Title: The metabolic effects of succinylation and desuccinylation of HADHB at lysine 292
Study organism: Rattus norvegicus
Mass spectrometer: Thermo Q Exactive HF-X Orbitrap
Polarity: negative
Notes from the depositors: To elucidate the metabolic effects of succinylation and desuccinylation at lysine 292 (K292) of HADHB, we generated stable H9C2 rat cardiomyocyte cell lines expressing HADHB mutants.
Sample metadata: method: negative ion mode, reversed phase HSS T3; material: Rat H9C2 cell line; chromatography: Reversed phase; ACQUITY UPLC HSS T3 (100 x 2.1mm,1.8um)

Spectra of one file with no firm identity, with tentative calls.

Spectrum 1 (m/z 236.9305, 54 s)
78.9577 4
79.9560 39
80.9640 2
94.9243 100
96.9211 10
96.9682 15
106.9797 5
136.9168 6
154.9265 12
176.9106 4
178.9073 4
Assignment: Reads as inorganic or metal-containing ion. (p = 0.80)

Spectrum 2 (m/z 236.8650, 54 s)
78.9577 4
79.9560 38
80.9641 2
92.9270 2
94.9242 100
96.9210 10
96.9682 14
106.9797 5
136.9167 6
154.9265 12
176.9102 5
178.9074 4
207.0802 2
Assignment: Reads as inorganic or metal-containing ion. (p = 0.80)

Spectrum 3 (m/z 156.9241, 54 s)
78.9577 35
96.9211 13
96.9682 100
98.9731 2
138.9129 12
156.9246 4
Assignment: Reads as inorganic or metal-containing ion. (p = 0.80)

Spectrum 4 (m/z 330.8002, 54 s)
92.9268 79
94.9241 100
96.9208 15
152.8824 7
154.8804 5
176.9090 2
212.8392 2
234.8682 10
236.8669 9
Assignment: Reads as inorganic or metal-containing ion. (p = 0.80)

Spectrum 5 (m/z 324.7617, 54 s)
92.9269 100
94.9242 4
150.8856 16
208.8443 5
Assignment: Reads as inorganic or metal-containing ion. (p = 0.80)

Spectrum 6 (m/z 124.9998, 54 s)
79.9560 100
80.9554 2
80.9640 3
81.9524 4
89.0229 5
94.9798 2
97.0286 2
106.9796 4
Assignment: Reads as inorganic or metal-containing ion. (p = 0.80)

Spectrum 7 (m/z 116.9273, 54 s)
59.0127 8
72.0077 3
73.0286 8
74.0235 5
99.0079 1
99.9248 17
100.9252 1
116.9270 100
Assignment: Formula: undetermined. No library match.

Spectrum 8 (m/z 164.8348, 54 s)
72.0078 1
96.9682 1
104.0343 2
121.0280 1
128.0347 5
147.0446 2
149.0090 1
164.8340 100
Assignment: Formula: undetermined. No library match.

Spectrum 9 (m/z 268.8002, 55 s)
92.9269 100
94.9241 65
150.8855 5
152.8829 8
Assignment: Reads as inorganic or metal-containing ion. (p = 0.80)

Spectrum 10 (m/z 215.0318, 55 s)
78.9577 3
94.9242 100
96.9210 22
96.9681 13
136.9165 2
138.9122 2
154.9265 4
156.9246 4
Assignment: Reads as inorganic or metal-containing ion. (p = 0.80)

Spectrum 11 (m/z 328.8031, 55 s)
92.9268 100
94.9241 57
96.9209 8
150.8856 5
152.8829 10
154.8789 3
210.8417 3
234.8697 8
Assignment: Reads as inorganic or metal-containing ion. (p = 0.80)

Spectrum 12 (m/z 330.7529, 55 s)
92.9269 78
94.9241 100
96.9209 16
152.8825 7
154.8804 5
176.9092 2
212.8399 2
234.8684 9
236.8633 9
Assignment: Reads as inorganic or metal-containing ion. (p = 0.80)

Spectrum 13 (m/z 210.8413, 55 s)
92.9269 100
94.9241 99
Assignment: Reads as inorganic or metal-containing ion. This scan alone may not settle the call. (p = 0.77)

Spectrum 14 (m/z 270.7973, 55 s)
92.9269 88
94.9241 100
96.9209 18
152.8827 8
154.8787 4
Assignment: Reads as inorganic or metal-containing ion. (p = 0.80)

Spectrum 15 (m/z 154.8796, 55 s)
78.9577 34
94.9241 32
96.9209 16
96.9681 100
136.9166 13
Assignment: Reads as inorganic or metal-containing ion. (p = 0.80)

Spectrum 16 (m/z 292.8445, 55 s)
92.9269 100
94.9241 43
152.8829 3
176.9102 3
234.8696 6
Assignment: Reads as inorganic or metal-containing ion. (p = 0.80)

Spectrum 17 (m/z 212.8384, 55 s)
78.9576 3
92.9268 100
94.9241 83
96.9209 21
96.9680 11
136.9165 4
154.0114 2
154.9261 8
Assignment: Reads as inorganic or metal-containing ion. (p = 0.80)

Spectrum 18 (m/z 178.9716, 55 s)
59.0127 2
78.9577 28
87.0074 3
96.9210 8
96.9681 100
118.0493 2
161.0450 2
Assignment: Reads as salt cluster ion (C2H5O6PNa-). (p = 0.96)

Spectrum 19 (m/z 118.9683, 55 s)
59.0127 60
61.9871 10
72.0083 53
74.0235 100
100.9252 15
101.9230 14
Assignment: Formula: undetermined. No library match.

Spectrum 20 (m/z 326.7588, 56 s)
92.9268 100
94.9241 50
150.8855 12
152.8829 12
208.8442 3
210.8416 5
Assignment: Reads as inorganic or metal-containing ion. (p = 0.80)

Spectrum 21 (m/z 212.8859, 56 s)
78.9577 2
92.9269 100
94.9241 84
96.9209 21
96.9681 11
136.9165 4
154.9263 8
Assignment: Reads as inorganic or metal-containing ion. (p = 0.80)

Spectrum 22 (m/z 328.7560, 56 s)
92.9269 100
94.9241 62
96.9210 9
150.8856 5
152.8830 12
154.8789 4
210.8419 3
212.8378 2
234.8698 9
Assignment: Reads as inorganic or metal-containing ion. (p = 0.80)

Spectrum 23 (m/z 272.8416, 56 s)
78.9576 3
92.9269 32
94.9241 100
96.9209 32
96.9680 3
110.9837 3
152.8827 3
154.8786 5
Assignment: Reads as inorganic or metal-containing ion. (p = 0.80)

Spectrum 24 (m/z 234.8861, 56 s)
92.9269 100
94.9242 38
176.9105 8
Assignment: Reads as inorganic or metal-containing ion. (p = 0.80)

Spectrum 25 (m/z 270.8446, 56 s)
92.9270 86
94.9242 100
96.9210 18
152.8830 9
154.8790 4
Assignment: Reads as inorganic or metal-containing ion. (p = 0.80)
